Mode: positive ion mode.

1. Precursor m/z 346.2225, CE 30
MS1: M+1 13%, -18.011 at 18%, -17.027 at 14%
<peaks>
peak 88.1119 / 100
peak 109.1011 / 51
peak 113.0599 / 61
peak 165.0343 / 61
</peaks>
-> The ion is C17H32NO6+. This scan alone may not settle the call. Retention time: 144 s.
Assigned peaks: m/z 88.1119 C5H14N+ | m/z 109.1011 C8H13+ | m/z 113.0599 C6H9O2+

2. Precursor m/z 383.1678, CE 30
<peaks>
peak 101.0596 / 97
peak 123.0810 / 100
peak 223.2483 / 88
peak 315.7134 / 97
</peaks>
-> Likely formula C17H28O8 ([M+Na]+, ion C17H28NaO8+). Another ion of the same compound would help confirm this. The spectrum may be mixed. Retention time: 144 s.
Assigned peaks: m/z 101.0596 C5H9O2+ | m/z 123.0810 C8H11O+

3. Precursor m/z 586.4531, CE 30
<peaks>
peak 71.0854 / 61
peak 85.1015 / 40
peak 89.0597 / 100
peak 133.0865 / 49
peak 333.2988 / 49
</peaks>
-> Likely formula C29H60O10 ([M+NH4]+, ion C29H64NO10+). The spectrum may be mixed. Retention time: 142 s.
Assigned peaks: m/z 71.0854 C5H11+ | m/z 85.1015 C6H13+ | m/z 89.0597 C4H9O2+ | m/z 133.0865 C6H13O3+ | m/z 333.2988 C19H41O4+

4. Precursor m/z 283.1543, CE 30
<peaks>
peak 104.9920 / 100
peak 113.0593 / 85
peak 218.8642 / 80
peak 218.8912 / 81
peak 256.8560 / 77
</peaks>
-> The ion is C15H23O5+. This scan alone may not settle the call. Some main peaks are unassigned, so the spectrum may be mixed. The spectrum may be mixed. Retention time: 143 s.

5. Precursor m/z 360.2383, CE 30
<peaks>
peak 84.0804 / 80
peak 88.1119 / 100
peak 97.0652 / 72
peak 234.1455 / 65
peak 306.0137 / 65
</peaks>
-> The ion is C18H34NO6+. This scan alone may not settle the call. The spectrum may be mixed. Retention time: 143 s.
Assigned peaks: m/z 84.0804 C5H10N+ | m/z 88.1119 C5H14N+ | m/z 97.0652 C6H9O+

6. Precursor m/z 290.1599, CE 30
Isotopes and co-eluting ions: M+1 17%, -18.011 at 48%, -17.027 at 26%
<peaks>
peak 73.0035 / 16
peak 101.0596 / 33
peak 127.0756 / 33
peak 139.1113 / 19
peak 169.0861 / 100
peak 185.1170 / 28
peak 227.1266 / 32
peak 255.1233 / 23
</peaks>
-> Likely formula C13H20O6 ([M+NH4]+, ion C13H24NO6+). Retention time: 144 s.
Assigned peaks: m/z 101.0596 C5H9O2+ | m/z 127.0756 C7H11O2+ | m/z 139.1113 C9H15O+ | m/z 169.0861 C9H13O3+ | m/z 185.1170 C10H17O3+ | m/z 227.1266 C12H19O4+ loss of CH5NO2 | m/z 255.1233 C13H19O5+ loss of H2O + NH3

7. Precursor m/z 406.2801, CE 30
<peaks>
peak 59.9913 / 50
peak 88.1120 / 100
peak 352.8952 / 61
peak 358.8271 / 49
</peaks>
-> Best ion formula, uncertain: C20H40NO7+. This scan alone may not settle the call. Some main peaks are unassigned, so the spectrum may be mixed. The spectrum may be mixed. Retention time: 143 s.

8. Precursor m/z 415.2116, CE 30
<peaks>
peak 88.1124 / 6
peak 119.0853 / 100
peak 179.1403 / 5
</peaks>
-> Best ion formula, uncertain: C24H31O6+. The spectrum may be mixed. Retention time: 143 s.
Assigned peaks: m/z 119.0853 C9H11+
Possible structures (probability): Schizandrin, COc1cc2c(c(OC)c1OC)-c1c(cc(OC)c(OC)c1OC)CC(C)(O)C(C)C2 as [M+H-H2O]+: 26% | Dimethyldibenzylidene sorbitol, Cc1ccc(C2OC3COC(c4ccc(C)c(C)c4)OC3C(C(O)CO)O2)cc1C as [M+H]+: 5% | CCc1ccc(C2OC3COC(c4ccc(CC)cc4)OC3C(C(O)CO)O2)cc1 as [M+H]+: 4% | none of these: 65%

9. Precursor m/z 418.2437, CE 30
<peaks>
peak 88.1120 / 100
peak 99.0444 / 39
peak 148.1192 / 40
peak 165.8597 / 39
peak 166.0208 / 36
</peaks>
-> Best ion formula, uncertain: C20H36NO8+. This scan alone may not settle the call. The spectrum may be mixed. Retention time: 143 s.
Assigned peaks: m/z 88.1120 C5H14N+ | m/z 99.0444 C5H7O2+

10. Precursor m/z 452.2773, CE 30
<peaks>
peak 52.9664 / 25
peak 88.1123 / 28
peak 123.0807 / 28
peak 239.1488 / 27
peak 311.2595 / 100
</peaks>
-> Best ion formula, uncertain: C21H43NO7P+. The spectrum may be mixed. Retention time: 142 s.

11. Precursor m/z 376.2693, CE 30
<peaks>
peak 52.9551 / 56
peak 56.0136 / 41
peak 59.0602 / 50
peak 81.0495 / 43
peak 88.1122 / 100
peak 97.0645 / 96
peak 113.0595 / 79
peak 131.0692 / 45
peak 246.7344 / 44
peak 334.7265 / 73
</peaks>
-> Best ion formula, uncertain: C19H38NO6+. The spectrum may be mixed. Retention time: 144 s.
Assigned peaks: m/z 56.0136 C2H2NO+ | m/z 88.1122 C5H14N+ | m/z 97.0645 C6H9O+ | m/z 113.0595 C6H9O2+ | m/z 131.0692 C6H11O3+
Possible structures for C19H34O6 [M+NH4]+ (probability): ascr#21, CC(CCCCCCCCC=CC(=O)O)OC1OC(C)C(O)CC1O: 8% | C=CCCCCOC(=O)CCCCC(C)OC1OC(C)C(O)CC1O: 4% | oscr#21, CC1OC(OCCCCCCCCCCC=CC(=O)O)C(O)CC1O: 3% | none of these: 85%

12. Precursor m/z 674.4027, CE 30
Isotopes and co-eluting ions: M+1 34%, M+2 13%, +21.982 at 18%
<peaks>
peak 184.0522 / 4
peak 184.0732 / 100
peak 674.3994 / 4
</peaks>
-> Probably PS 28:3, C34H60NO10P, as [M+H]+. This scan alone may not settle the call. Retention time: 143 s.
Assigned peaks: m/z 184.0732 C5H15NO4P+ | m/z 674.3994 C34H61NO10P+ precursor

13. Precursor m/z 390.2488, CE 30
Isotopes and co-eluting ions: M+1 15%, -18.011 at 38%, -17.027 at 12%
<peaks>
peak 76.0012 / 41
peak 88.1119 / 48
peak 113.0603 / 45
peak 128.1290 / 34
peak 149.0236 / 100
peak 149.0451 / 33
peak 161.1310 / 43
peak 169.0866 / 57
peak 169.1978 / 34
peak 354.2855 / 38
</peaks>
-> Best ion formula, uncertain: C19H36NO7+. This scan alone may not settle the call. Retention time: 143 s.
Assigned peaks: m/z 88.1119 C5H14N+ | m/z 113.0603 C6H9O2+ | m/z 149.0236 C8H5O3+ | m/z 149.0451 C5H9O5+ | m/z 169.0866 C9H13O3+

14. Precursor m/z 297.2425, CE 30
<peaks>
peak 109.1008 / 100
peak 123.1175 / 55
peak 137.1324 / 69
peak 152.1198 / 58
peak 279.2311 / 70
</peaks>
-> Likely formula C18H32O3 ([M+H]+, ion C18H33O3+). The spectrum may be mixed. Retention time: 143 s.
Assigned peaks: m/z 109.1008 C8H13+ | m/z 123.1175 C9H15+ | m/z 137.1324 C10H17+ | m/z 279.2311 C18H31O2+ loss of H2O

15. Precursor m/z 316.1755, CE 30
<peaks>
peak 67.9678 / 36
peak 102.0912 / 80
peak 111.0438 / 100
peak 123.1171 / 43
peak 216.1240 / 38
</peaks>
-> Best ion formula, uncertain: C15H26NO6+. This scan alone may not settle the call. The spectrum may be mixed. Retention time: 143 s.
Assigned peaks: m/z 102.0912 C5H12NO+ | m/z 111.0438 C6H7O2+ | m/z 123.1171 C9H15+

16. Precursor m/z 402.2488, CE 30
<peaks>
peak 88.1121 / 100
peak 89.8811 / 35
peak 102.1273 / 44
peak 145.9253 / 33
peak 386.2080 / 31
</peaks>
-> Best ion formula, uncertain: C20H36NO7+. This scan alone may not settle the call. The spectrum may be mixed. Retention time: 141 s.
Assigned peaks: m/z 88.1121 C5H14N+ | m/z 102.1273 C6H16N+

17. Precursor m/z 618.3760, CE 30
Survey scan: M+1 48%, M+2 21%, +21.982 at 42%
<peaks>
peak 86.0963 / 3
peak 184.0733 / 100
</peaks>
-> Best ion formula, uncertain: C31H57NO9P+. Retention time: 143 s.
Assigned peaks: m/z 184.0733 C5H15NO4P+

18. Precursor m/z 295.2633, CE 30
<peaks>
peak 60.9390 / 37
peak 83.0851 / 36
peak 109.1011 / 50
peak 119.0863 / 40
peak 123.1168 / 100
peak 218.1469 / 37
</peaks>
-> Best ion formula, uncertain: C19H35O2+. The spectrum may be mixed. Retention time: 143 s.
Assigned peaks: m/z 83.0851 C6H11+ | m/z 109.1011 C8H13+ | m/z 119.0863 C9H11+ | m/z 123.1168 C9H15+
Possible structures for C19H34O2 [M+H]+ (probability): methyl (2E,4E,6S)-4,6-dimethylhexadeca-2,4-dienoate, CCCCCCCCCCC(C)C=C(C)C=CC(=O)OC: 5% | [(10Z,12Z)-9-methylhexadeca-10,12-dienyl] acetate, CCCC=CC=CC(C)CCCCCCCCOC(C)=O: 5% | none of these: 90%

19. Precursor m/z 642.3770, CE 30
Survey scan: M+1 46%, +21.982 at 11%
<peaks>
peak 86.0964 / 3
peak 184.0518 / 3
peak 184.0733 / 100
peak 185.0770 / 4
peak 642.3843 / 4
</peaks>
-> Best ion formula, uncertain: C33H57NO9P+. Retention time: 143 s.
Assigned peaks: m/z 184.0733 C5H15NO4P+

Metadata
Species: Caenorhabditis elegans
MS platform: Thermo Orbitrap ID-X Tribrid
Genotype: osm-8(dr170) mutant
Time: day 1 adult
Method: positive mode lipidomics, C18
Material: whole worms (day 1 adults)
Medium: NGM plates with OP50, 51 mM NaCl
Sample: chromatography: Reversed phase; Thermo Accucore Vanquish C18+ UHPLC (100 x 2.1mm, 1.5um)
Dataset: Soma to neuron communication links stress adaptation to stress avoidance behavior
